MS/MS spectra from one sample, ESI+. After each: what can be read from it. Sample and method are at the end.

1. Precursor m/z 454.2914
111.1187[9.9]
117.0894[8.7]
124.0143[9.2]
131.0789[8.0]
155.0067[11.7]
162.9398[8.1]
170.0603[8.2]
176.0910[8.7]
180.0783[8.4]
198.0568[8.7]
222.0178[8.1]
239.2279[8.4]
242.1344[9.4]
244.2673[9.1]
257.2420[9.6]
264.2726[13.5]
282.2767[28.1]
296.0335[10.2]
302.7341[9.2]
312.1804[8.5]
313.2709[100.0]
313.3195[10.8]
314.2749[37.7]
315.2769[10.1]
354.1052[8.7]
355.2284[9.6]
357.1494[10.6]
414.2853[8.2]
Tentative composition C21H45NO7P+. Retention time: 400 s.
Peak formulas, by exact mass: 117.0894 C6H13O2+; 124.0143 C2H7NO3P+; 170.0603 C11H8NO+; 176.0910 C7H14NO4+; 180.0783 C6H15NO3P+; 282.2767 C18H36NO+ loss of C3H9O6P; 313.2709 C19H37O3+ loss of C2H8NO4P

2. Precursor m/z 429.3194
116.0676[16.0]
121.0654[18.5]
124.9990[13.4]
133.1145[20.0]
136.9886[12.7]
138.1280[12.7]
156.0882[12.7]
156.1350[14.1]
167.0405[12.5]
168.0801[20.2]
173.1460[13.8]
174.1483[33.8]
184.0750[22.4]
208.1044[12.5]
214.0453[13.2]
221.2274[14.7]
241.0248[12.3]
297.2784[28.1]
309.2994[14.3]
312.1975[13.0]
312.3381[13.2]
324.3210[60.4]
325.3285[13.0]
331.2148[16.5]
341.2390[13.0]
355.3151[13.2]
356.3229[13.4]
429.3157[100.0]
Precursor loses C5H8O4 to 297.2784. Small ions: 138.1280 C9H16N+, 121.0654 C8H9O+. Retention time: 447 s.

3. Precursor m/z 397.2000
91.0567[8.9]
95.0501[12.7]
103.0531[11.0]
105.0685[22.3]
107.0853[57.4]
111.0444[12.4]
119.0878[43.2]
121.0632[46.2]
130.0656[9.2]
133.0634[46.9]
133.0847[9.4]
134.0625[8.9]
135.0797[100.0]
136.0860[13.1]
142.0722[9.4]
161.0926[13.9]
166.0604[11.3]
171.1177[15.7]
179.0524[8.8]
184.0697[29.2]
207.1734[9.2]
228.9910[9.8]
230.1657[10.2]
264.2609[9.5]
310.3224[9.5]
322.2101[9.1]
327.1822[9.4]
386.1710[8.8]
C21H30FO6+; most likely C21H29FO6 as [M+H]+. No structure assigned. Class: Steroids and steroid derivatives. Retention time: 435 s.
Peak formulas, by exact mass: 95.0501 C3H8FO2+; 103.0531 C8H7+; 105.0685 C8H9+; 121.0632 C8H9O+; 133.0634 C9H9O+; 135.0797 C9H11O+; 171.1177 C10H16FO+
Possible structures for C21H29FO6 [M+H]+ (probability): CC12CCC(=O)C=C1CCC1C3CC(O)C(O)(C(=O)CO)C3(C)CC(O)C12F: 0.49; C#CCCC1(C)C(=O)CCC2C3CC(O)C(O)(C(=O)CO)C3(C)CC(O)C21F: 0.03; not listed: 0.48

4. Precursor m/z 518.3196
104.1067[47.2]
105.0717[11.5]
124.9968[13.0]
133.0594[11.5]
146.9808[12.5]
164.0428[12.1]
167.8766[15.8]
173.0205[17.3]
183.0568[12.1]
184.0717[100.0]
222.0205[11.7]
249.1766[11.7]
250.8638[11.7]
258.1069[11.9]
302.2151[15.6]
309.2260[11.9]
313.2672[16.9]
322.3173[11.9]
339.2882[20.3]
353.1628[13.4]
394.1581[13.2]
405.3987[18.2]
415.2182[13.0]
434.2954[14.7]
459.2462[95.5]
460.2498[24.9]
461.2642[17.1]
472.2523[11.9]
Tentative composition C24H50NNaO7P+. Class: Glycerophospholipids. Retention time: 406 s.
Peak formulas, by exact mass: 104.1067 C5H14NO+; 146.9808 C2H5NaO4P+; 339.2882 C21H39O3+ loss of C3H11NNaO4P; 415.2182 C19H37NaO6P+ loss of C5H13NO; 459.2462 C21H41NaO7P+ loss of C3H9N; 461.2642 C21H43NaO7P+ loss of C3H7N

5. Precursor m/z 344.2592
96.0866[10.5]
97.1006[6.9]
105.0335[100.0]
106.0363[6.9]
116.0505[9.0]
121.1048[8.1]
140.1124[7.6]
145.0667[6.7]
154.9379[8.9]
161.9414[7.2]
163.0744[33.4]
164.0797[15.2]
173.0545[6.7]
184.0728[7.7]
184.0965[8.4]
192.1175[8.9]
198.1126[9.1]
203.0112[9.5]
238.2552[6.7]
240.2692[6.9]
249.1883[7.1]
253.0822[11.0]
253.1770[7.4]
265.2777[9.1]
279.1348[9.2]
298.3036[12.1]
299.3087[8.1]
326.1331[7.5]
Small ions: 97.1006 C7H13+. Retention time: 420 s.

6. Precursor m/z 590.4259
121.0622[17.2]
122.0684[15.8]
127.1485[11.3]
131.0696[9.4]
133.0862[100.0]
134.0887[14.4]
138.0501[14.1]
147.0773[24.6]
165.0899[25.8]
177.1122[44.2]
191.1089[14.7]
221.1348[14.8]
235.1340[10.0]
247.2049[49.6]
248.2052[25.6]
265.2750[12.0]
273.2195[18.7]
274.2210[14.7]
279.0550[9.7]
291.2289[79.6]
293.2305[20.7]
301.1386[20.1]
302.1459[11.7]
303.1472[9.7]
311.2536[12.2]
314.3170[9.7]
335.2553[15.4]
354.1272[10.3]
Tentatively CCCCCCCCCc1ccc(OCCOCCOCCOCCOCCOCCOCCOCCO)cc1 (C31H56O9, [M+NH4]+). Retention time: 431 s.
Peak formulas, by exact mass: 127.1485 C9H19+; 131.0696 C6H11O3+; 165.0899 C10H13O2+; 247.2049 C17H27O+; 273.2195 C19H29O+; 291.2289 C19H31O2+
Possible structures for C31H56O9 [M+NH4]+ (probability): CCCCCCCCCc1ccc(OCCOCCOCCOCCOCCOCCOCCOCCO)cc1: 0.68; not listed: 0.32

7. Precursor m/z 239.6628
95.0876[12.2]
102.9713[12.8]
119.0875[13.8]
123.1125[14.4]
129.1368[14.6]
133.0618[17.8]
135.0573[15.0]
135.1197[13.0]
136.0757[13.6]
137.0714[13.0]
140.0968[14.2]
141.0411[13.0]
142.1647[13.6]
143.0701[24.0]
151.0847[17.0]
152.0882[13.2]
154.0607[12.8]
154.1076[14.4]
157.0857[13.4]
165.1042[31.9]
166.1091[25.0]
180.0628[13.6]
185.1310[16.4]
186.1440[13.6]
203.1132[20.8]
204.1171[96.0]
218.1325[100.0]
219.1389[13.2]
Unassigned. Retention time: 445 s.

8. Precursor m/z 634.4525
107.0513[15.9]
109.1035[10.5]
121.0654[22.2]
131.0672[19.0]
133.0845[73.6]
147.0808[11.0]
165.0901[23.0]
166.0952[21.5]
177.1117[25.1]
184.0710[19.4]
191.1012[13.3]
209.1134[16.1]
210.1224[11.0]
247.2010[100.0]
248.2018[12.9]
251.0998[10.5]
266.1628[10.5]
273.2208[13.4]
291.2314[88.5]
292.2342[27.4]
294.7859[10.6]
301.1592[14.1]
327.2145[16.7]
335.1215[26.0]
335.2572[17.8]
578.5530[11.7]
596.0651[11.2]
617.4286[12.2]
Tentative composition C33H64NO10+. Retention time: 429 s.
Peak formulas, by exact mass: 121.0654 C8H9O+; 133.0845 C6H13O3+; 147.0808 C10H11O+; 165.0901 C10H13O2+; 177.1117 C8H17O4+; 273.2208 C19H29O+; 291.2314 C19H31O2+; 301.1592 C22H21O+; 327.2145 C18H31O5+; 335.1215 C13H21NO9+•; 335.2572 C21H35O3+

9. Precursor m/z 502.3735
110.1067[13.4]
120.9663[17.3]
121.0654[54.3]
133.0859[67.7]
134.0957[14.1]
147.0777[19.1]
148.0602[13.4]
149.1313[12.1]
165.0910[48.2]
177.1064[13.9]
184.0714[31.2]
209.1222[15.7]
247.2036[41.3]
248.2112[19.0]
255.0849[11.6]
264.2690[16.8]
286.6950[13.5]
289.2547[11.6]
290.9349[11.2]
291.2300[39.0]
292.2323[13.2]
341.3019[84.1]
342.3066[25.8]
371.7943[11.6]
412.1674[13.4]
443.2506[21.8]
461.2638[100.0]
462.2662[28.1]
Small ions: 149.1313 C11H17+, 134.0957 C9H12N+, 133.0859 C6H13O3+, 121.0654 C8H9O+. Often a marker: 133.0859 (polyethylene glycol unit); isomers are possible. Retention time: 434 s.

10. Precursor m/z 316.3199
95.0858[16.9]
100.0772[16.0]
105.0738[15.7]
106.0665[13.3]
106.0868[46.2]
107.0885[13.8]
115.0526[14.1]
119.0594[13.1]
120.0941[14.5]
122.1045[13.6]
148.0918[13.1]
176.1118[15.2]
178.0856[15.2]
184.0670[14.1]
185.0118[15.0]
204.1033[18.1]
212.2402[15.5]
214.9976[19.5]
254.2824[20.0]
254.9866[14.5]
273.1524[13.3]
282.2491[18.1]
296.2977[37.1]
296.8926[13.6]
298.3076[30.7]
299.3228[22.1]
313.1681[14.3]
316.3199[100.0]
Tentative composition C19H42NO2+. Much of the strong signal is not assigned to this ion. Retention time: 398 s.

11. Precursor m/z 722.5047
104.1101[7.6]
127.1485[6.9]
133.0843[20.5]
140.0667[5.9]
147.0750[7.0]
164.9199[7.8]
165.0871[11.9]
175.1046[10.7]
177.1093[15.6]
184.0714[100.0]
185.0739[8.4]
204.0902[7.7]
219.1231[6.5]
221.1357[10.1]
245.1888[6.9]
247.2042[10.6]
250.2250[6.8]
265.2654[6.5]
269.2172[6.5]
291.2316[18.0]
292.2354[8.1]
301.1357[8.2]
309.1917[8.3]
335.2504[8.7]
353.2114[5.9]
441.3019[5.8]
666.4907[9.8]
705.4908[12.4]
Tentative composition C41H73NO7P+. This scan alone may not settle the call. Retention time: 428 s.
Peak formulas, by exact mass: 127.1485 C9H19+; 245.1888 C17H25O+; 247.2042 C17H27O+; 291.2316 C19H31O2+; 353.2114 C23H29O3+

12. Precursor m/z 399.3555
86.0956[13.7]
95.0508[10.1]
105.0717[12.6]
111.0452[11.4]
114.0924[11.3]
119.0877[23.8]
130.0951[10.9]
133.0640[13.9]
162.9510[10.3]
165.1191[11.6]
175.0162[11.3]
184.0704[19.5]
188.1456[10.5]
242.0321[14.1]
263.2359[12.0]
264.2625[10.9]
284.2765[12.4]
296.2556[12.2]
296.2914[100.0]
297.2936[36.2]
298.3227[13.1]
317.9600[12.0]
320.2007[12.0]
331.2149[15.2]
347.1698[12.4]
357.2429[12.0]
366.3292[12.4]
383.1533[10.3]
C23H47N2O3+; most likely C23H46N2O3 as [M+H]+. No structure assigned. Much of the strong signal is not assigned to this ion. Retention time: 406 s.

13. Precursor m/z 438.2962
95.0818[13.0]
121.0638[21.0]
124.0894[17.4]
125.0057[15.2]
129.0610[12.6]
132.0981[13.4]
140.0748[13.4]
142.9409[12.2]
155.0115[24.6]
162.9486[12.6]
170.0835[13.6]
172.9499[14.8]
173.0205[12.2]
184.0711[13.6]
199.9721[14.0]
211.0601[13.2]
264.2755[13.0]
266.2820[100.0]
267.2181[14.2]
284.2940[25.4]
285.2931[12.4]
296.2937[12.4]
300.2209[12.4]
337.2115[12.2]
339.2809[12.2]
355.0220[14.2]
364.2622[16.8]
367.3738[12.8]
The ion is C21H45NO6P+. This scan alone may not settle the call. Retention time: 411 s.

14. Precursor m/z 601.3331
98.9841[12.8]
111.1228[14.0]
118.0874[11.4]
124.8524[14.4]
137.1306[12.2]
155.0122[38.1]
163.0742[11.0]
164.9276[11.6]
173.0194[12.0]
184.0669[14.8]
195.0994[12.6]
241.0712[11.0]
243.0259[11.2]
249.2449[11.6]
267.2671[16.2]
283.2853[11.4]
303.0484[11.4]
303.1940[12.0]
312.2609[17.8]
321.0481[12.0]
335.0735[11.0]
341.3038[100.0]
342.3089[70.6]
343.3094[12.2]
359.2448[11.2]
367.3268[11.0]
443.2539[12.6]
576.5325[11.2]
A weak lead: LPI 18:0, C27H53O12P, [M+H]+. Retention time: 416 s.

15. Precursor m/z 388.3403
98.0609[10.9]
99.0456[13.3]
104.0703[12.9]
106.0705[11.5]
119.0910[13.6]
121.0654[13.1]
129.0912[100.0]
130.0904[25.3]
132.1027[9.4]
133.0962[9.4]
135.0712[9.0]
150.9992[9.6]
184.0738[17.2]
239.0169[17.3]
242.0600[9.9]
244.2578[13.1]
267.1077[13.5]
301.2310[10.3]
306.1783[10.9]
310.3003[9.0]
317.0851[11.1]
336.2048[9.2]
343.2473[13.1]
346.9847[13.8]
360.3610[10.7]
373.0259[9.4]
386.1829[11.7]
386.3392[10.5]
Tentative composition C22H46NO4+. This scan alone may not settle the call. Much of the strong signal is not assigned to this ion. Retention time: 416 s.

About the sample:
Organism or sample type: Homo sapiens
Acquired on: maXis
Run details: dose: pH 6; treatment: culture in medium at set pH; clinical group: cystic fibrosis; material: cystic fibrosis sputum
Dataset: WinCF pH Experiment Dec 2015
